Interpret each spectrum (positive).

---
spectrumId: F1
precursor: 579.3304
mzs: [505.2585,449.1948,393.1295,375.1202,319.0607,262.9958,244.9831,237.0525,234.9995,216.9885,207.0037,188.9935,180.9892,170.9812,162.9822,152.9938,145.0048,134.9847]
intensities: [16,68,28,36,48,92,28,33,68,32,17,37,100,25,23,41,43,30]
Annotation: Best ion formula, uncertain: C28H52O10P+. tR 7.0 min.
Peak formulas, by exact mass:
393.1295 C16H26O9P+
244.9831 C8H6O7P+
237.0525 C8H14O6P+
234.9995 C7H8O7P+
216.9885 C7H6O6P+
188.9935 C6H6O5P+
180.9892 C4H6O6P+
152.9938 C3H6O5P+
145.0048 C5H6O3P+
134.9847 C3H4O4P+

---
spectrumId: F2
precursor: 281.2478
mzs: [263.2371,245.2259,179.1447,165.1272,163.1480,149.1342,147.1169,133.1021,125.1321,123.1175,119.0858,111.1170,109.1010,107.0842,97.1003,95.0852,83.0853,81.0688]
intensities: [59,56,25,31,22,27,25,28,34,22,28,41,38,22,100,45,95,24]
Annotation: Ion C18H33O2+, likely [M+H]+ of C18H32O2; structure open. Class: Fatty Acyls. tR 6.9 min.
Peak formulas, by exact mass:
263.2371 C18H31O+ (H2O lost)
245.2259 C18H29+ (2 H2O lost)
165.1272 C11H17O+
163.1480 C12H19+
147.1169 C11H15+
125.1321 C9H17+
123.1175 C9H15+
119.0858 C9H11+
111.1170 C8H15+
109.1010 C8H13+
97.1003 C7H13+
95.0852 C7H11+
83.0853 C6H11+
81.0688 C6H9+

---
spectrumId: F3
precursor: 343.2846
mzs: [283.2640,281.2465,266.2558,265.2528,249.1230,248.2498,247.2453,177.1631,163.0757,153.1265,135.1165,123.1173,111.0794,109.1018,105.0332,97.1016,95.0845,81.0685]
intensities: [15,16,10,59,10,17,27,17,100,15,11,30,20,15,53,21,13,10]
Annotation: Best ion formula, uncertain: C20H39O4+. tR 6.8 min.
Peak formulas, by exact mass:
281.2465 C18H33O2+ (C2H6O2 lost)
265.2528 C18H33O+ (C2H6O3 lost)
177.1631 C13H21+
153.1265 C10H17O+
135.1165 C10H15+
123.1173 C9H15+
111.0794 C7H11O+
109.1018 C8H13+
105.0332 C7H5O+
97.1016 C7H13+
95.0845 C7H11+
Structure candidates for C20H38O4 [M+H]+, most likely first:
MEDICA 16, CC(C)(CCCCCCCCCCC(C)(C)CC(=O)O)CC(=O)O 0.37
12-acetyloxyoctadecanoic acid, CCCCCCC(CCCCCCCCCCC(=O)O)OC(C)=O 0.05
3-acetyloxy-16-methylheptadecanoic acid, CC(=O)OC(CCCCCCCCCCCCC(C)C)CC(=O)O 0.04
3-Acetoxystearic acid, CCCCCCCCCCCCCCCC(CC(=O)O)OC(C)=O 0.03
not listed 0.51

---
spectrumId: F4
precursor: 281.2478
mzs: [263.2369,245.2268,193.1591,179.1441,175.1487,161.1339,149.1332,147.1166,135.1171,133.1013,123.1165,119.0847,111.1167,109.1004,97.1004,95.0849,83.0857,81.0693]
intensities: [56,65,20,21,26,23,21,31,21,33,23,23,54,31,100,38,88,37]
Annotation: Ion C18H33O2+, likely [M+H]+ of C18H32O2; structure open. Class: Fatty Acyls. tR 6.9 min.
Peak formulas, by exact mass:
263.2369 C18H31O+ (H2O lost)
245.2268 C18H29+ (2 H2O lost)
193.1591 C13H21O+ (C5H12O lost)
147.1166 C11H15+
135.1171 C10H15+
133.1013 C10H13+
123.1165 C9H15+
119.0847 C9H11+
111.1167 C8H15+
109.1004 C8H13+
97.1004 C7H13+
95.0849 C7H11+
83.0857 C6H11+
81.0693 C6H9+

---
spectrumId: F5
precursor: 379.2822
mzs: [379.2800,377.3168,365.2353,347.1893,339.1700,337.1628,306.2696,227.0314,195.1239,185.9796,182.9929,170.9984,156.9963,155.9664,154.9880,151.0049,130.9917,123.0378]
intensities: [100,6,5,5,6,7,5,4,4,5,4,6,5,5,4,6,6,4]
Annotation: Ion formula C21H40NaO4+; adduct and structure open. Another ion of the same compound would help confirm this. tR 6.9 min.

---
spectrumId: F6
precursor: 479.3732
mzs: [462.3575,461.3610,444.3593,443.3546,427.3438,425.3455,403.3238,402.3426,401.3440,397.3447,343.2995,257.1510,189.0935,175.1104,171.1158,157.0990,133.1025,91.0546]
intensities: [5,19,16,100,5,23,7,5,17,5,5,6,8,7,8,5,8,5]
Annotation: Ion formula C29H51O5+; adduct and structure open. This scan alone may not settle the call. tR 6.9 min.

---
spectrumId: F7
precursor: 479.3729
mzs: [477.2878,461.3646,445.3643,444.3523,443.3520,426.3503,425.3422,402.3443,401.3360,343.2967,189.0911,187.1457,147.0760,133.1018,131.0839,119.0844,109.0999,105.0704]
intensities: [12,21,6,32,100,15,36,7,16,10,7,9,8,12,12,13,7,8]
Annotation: Ion formula C29H51O5+; adduct and structure open. This scan alone may not settle the call. tR 6.9 min.

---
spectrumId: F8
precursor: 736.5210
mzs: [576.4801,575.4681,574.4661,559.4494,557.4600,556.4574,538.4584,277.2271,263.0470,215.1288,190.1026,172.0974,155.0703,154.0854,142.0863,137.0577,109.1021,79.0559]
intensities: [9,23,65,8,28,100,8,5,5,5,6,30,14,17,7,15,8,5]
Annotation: Neutral losses: C6H10O5 to 574.4661, C6H12O6 to 556.4574. Fragments with one fitting formula: 155.0703 C8H11O3+, 142.0863 C7H12NO2+. No formula scored well. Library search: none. tR 7.0 min.

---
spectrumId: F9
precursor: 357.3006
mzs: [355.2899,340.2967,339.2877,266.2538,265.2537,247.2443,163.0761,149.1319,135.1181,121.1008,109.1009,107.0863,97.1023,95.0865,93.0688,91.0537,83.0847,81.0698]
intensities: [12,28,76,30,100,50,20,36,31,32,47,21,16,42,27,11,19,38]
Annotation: Ion formula C21H41O4+; adduct and structure open. This scan alone may not settle the call. tR 6.8 min.

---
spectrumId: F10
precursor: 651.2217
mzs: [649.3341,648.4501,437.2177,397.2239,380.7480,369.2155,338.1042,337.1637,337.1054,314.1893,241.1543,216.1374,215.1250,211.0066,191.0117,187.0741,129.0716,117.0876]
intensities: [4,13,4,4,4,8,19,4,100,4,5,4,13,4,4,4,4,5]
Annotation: Best ion formula, uncertain: C36H36NaO10+. This scan alone may not settle the call. tR 7.0 min.
Peak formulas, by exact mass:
337.1637 C18H25O6+
337.1054 C20H17O5+
215.1250 C9H20NaO4+

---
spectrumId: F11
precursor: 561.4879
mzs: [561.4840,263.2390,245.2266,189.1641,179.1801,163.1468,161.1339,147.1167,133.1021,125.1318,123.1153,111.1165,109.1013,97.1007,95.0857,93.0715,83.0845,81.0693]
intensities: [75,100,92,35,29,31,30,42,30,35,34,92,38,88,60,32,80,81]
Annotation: Ion formula C36H65O4+; adduct and structure open. Class: Fatty Acyls. tR 6.9 min.
Peak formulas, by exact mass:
561.4840 C36H65O4+ precursor
245.2266 C18H29+
189.1641 C14H21+
163.1468 C12H19+
147.1167 C11H15+
125.1318 C9H17+
111.1165 C8H15+
109.1013 C8H13+
97.1007 C7H13+
95.0857 C7H11+
83.0845 C6H11+
81.0693 C6H9+

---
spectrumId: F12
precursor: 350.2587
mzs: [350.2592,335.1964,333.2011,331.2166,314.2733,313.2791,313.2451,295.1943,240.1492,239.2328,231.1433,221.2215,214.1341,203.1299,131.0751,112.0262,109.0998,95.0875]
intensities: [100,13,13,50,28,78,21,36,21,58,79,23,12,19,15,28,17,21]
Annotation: No formula scored well. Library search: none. tR 6.7 min.

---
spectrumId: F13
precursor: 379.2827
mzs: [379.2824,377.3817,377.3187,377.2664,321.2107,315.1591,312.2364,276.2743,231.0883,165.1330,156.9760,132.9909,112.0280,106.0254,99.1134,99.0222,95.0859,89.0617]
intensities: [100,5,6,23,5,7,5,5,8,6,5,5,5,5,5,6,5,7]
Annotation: Ion formula C21H40NaO4+; adduct and structure open. Another ion of the same compound would help confirm this. tR 6.8 min.

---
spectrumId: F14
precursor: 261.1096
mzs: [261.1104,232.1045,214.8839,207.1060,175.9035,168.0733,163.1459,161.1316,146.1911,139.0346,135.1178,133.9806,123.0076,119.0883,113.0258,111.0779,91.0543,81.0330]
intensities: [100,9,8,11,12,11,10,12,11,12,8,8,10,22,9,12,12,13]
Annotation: Best ion formula, uncertain: C13H18NaO4+. This scan alone may not settle the call. tR 6.9 min.

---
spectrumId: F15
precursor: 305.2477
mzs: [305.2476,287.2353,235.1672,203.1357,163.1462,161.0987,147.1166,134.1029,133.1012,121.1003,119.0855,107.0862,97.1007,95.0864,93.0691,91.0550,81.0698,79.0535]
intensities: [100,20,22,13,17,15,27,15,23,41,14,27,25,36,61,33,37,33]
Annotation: Ion formula C20H33O2+; adduct and structure open. tR 6.8 min.

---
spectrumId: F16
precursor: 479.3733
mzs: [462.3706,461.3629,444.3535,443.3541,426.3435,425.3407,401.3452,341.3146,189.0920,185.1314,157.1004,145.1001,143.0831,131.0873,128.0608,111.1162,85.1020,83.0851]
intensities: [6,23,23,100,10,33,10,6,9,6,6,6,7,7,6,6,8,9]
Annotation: Ion formula C29H51O5+; adduct and structure open. This scan alone may not settle the call. tR 6.9 min.

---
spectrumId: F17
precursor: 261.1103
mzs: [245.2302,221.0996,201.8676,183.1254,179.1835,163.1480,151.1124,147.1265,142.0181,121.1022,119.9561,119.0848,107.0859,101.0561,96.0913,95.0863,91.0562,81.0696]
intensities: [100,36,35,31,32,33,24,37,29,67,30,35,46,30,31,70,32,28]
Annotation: Fragments with one fitting formula: 119.0848 C9H11+, 107.0859 C8H11+, 81.0696 C6H9+. No formula scored well. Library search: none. tR 6.9 min.

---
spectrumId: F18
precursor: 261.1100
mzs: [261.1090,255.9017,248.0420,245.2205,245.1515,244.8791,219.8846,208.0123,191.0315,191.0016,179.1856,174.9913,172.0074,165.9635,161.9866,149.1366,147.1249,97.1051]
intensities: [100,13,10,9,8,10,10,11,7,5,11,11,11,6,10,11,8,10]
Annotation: Best ion formula, uncertain: C13H18NaO4+. This scan alone may not settle the call. tR 7.0 min.

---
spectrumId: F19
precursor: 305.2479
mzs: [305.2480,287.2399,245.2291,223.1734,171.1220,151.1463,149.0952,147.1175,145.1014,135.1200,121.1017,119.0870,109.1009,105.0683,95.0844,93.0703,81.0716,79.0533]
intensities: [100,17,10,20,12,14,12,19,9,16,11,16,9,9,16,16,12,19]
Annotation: Ion formula C20H33O2+; adduct and structure open. tR 6.8 min.

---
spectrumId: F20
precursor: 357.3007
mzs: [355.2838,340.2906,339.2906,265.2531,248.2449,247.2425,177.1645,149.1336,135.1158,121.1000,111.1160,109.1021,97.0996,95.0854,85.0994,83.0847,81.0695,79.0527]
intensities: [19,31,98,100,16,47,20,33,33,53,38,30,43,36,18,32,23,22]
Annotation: Ion formula C21H41O4+; adduct and structure open. tR 6.8 min.

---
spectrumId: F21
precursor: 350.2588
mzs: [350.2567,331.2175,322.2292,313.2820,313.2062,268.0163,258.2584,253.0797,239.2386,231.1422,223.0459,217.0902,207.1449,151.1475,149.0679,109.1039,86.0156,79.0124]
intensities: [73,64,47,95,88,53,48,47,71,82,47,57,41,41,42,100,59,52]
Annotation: Fragments with one fitting formula: 151.1475 C11H19+. No formula scored well. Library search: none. tR 6.8 min.

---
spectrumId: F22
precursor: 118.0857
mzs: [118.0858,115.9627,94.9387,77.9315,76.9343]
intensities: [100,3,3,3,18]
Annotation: Likely inorganic or metal-containing ion. tR 7.0 min.

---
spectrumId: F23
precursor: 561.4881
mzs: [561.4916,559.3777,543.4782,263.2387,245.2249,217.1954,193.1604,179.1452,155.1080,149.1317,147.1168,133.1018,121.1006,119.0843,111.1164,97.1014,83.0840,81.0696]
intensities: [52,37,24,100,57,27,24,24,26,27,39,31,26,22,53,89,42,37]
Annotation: Fragments with one fitting formula: 149.1317 C11H17+, 147.1168 C11H15+, 121.1006 C9H13+, 111.1164 C8H15+, 97.1014 C7H13+, 81.0696 C6H9+. No formula scored well. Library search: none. tR 6.9 min.

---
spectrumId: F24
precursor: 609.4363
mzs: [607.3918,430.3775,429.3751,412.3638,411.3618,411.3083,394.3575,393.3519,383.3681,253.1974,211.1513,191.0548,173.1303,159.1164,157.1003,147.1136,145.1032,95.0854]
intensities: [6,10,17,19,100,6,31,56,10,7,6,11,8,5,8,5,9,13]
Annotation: Ion formula C35H61O8+; adduct and structure open. This scan alone may not settle the call. tR 7.0 min.
Peak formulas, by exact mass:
411.3618 C29H47O+
411.3083 C24H43O5+
394.3575 C29H46+•
191.0548 C7H11O6+
159.1164 C12H15+
157.1003 C12H13+
95.0854 C7H11+

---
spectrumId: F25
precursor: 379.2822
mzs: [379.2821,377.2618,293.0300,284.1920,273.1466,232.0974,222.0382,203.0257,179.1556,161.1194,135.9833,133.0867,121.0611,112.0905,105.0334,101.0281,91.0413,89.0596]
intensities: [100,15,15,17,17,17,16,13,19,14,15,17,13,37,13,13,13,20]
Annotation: Ion formula C21H40NaO4+; adduct and structure open. Another ion of the same compound would help confirm this. Some main peaks are unassigned, so the spectrum may be mixed. tR 6.8 min.

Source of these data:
Organism or sample type: Homo sapiens
MS platform: maXis
Material: stool
Treatment: antibiotic use within <1 month
Extract: 90% EtOH
Clinical group: born by C-section
Dataset: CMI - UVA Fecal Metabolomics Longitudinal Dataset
